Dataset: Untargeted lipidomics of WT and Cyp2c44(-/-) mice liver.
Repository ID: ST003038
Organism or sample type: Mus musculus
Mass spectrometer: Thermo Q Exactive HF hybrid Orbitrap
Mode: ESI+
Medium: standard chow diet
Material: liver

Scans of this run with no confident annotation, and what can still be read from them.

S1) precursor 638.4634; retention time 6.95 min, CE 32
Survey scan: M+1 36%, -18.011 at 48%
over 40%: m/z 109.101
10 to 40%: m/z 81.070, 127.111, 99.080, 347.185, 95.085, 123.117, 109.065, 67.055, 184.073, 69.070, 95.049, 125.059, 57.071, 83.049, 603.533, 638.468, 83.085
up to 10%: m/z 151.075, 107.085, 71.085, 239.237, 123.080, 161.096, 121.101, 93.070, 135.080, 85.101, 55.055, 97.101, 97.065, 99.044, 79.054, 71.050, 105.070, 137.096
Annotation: Ion C36H64NO8+, likely [M+NH4]+ of C36H60O8; structure open.

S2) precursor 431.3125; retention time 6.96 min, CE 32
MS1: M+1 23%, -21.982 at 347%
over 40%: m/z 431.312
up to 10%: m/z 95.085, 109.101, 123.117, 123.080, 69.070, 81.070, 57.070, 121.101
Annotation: Ion C25H44NaO4+, likely [M+Na]+ of C25H44O4; structure open. This ion alone may not settle the call.

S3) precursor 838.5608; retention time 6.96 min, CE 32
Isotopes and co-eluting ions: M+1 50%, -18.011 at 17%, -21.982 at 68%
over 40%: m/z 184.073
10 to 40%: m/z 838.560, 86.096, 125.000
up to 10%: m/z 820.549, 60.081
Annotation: Tentatively the lipid PC 38:6;O2 (C46H80NO10P, [M+H]+). This ion alone may not settle the call.

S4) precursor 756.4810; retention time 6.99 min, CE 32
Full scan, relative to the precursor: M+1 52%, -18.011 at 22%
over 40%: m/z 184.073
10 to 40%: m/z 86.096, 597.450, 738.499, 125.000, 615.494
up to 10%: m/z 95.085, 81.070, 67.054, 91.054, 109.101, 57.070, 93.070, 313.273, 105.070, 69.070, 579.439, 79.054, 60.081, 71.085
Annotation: Small ions: 109.101 C8H13+, 95.085 C7H11+, 93.070 C7H9+, 91.054 C7H7+, 86.096 C5H12N+, 81.070 C6H9+, 67.054 C5H7+, 57.070 C4H9+. Formula candidates: C40H71NO10P+ 0.29. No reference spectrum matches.

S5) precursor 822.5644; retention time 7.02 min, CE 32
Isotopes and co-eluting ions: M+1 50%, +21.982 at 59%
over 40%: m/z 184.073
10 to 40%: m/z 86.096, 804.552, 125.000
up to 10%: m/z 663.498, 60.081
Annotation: Precursor loses H2O to 804.552. Ion C46H81NO9P+, likely [M+H]+ of C46H80NO9P; structure open. Class: Glycerophospholipids.

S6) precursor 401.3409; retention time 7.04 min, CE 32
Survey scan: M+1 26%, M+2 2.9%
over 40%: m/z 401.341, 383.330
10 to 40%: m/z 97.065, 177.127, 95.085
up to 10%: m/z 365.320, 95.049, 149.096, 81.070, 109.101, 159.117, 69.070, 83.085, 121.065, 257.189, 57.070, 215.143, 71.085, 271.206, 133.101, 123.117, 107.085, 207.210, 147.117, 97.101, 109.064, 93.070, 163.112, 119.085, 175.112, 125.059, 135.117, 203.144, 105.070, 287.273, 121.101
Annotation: Precursor loses H2O to 383.330, 2 H2O to 365.320. Tentatively 7-alpha-hydroxy-4-cholesten-3-one, CC(C)CCCC(C)C1CCC2C3C(O)CC4=CC(=O)CCC4(C)C3CCC12C (C27H44O2, [M+H]+). Class: Steroids and steroid derivatives.
Chance of each structure for C27H44O2 [M+H]+: 7-alpha-hydroxy-4-cholesten-3-one, CC(C)CCCC(C)C1CCC2C3C(O)CC4=CC(=O)CCC4(C)C3CCC12C: 53% | CC(C)CCCC(C)C1CC(O)C2C3CC=C4CC(=O)CCC4(C)C3CCC12C: 8% | CC(C)CCCC(C)C1CCC2C3CC(O)C4=CC(=O)CCC4(C)C3CCC12C: 6% | CC(C)CCCC(C)C1CCC2C3CCC4=CC(=O)CCC4(C)C3C(O)CC12C: 5% | CC(C)CCCC(C)C1CCC2C3CCC4=CC(=O)CC(O)C4(C)C3CCC12C: 4% | none of these: 24%

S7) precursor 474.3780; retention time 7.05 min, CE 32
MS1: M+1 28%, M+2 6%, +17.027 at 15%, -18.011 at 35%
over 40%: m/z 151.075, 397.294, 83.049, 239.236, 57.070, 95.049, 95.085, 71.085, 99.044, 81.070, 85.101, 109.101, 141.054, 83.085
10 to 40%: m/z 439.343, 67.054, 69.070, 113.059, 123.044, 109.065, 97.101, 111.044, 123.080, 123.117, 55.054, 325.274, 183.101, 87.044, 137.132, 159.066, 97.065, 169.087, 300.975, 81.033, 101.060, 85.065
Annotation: Peaks explained: 397.294 C23H41O5+, 239.236 C16H31O+, 151.075 C9H11O2+, 83.049 C5H7O+. Ion C26H52NO6+, likely [M+NH4]+ of C26H48O6; structure open.

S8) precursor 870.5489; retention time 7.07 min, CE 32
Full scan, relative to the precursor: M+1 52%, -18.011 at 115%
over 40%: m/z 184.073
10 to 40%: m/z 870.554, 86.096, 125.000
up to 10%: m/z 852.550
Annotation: Tentative composition C46H81NO12P+. Class: Glycerophospholipids.
Chance of each structure: CCCCCC(O)C=CC1C(=O)CC(O)C1CCCCCCC(=O)OC(COC(=O)CCCCCCCCc1oc(CCC)c(C)c1C)COP(=O)(O)OCC[N+](C)(C)C as [M+H]+: 15% | CCCCCC(O)C=CC1C(=O)CC(O)C1CCCCCCC(=O)OCC(COP(=O)(O)OCC[N+](C)(C)C)OC(=O)CCCCCCCCc1oc(CCC)c(C)c1C as [M+H]+: 8% | CCC=CCC(C=CC1C2CC(OO2)C1CC=CCCCC(=O)OC(COC(=O)CCCCCCCC=CCCCCCCCC)COP(=O)([O-])OCC[N+](C)(C)C)OO as [M+H]+: 3% | none of these: 74%

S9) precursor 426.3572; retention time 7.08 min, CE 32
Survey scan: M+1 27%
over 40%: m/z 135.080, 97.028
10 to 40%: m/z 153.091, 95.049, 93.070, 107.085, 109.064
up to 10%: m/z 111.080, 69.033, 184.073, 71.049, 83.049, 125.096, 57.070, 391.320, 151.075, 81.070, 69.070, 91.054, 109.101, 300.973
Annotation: Tentative composition C25H48NO4+.

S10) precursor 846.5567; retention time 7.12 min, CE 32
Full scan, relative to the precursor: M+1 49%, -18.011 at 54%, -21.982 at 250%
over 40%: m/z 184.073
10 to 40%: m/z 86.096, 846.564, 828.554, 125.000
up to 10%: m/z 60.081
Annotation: Tentative composition C46H82NNaO9P+. This ion alone may not settle the call.

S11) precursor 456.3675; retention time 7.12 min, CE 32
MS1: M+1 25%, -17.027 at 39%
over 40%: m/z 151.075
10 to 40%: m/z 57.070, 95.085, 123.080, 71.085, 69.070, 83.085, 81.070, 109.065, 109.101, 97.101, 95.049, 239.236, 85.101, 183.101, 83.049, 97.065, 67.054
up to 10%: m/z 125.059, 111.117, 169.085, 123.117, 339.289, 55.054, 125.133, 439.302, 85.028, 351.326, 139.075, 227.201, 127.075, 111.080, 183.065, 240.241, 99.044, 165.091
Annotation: Fragment formulas: 151.075 C9H11O2+, 95.085 C7H11+, 71.085 C5H11+, 57.070 C4H9+. Tentative composition C26H50NO5+.

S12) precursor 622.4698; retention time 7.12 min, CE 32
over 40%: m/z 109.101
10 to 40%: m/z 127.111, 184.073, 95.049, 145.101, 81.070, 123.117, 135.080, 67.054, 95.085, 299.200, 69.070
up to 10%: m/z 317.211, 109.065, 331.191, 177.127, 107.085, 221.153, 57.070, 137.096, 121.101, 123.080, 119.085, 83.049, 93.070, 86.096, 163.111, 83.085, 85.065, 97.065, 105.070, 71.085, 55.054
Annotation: Tentative composition C36H64NO7+. A better scan would help confirm this. The spectrum may be mixed.

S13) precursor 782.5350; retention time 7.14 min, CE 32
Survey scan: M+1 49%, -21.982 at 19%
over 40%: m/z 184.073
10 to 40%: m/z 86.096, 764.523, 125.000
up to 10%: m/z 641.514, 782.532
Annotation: Precursor loses H2O to 764.523. Fragments: 764.523 C43H75NO8P+, 184.073 C5H15NO4P+, 125.000 C2H6O4P+, 86.096 C5H12N+. Tentative composition C43H77NO9P+. Class: Glycerophospholipids.

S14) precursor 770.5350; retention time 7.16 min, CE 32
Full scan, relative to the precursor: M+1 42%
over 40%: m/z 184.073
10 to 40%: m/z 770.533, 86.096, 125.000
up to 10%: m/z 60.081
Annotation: Fragments: 184.073 C5H15NO4P+, 125.000 C2H6O4P+, 86.096 C5H12N+. Tentatively the lipid PC 34:4;O (C42H76NO9P, [M+H]+).

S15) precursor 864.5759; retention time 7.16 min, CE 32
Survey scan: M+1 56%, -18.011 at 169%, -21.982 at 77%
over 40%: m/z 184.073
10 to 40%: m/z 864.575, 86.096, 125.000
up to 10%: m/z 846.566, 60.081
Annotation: Tentative composition C48H83NO10P+. This ion alone may not settle the call.

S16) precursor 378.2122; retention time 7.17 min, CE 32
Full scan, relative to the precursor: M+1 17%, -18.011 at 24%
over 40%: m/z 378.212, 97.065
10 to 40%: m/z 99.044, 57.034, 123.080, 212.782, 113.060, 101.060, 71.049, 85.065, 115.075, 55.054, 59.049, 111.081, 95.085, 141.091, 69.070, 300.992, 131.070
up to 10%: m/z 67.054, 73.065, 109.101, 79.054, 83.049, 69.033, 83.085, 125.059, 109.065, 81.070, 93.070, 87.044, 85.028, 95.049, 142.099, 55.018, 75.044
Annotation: Tentative composition C17H32NO8+. A better scan would help confirm this.
